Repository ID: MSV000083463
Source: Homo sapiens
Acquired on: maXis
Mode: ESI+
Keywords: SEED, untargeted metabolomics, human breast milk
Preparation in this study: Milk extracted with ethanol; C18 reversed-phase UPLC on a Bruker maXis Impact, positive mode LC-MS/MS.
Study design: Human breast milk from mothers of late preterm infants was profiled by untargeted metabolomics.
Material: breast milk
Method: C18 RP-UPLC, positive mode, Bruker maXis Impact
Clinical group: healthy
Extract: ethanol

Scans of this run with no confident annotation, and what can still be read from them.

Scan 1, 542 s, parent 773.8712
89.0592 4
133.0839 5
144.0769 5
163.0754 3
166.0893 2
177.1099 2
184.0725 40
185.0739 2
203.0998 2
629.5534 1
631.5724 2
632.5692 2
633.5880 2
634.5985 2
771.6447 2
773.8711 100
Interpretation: Small ions: 144.0769 C5H10N3O2+, 89.0592 C4H9O2+. Formula: undetermined. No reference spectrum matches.

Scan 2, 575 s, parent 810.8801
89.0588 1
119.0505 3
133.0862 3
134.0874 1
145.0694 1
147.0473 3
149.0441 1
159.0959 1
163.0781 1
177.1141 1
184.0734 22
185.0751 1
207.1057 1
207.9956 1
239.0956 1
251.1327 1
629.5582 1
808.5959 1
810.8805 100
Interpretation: Small ions: 149.0441 C5H9O5+, 133.0862 C6H13O3+. Formula: undetermined. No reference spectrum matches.

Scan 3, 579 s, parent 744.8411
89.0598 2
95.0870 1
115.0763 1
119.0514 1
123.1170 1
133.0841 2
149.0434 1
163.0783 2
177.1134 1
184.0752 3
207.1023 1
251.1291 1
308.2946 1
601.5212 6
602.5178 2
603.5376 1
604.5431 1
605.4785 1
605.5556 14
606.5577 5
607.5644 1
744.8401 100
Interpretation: Small ions: 123.1170 C9H15+, 89.0598 C4H9O2+. Formula: undetermined. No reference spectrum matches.
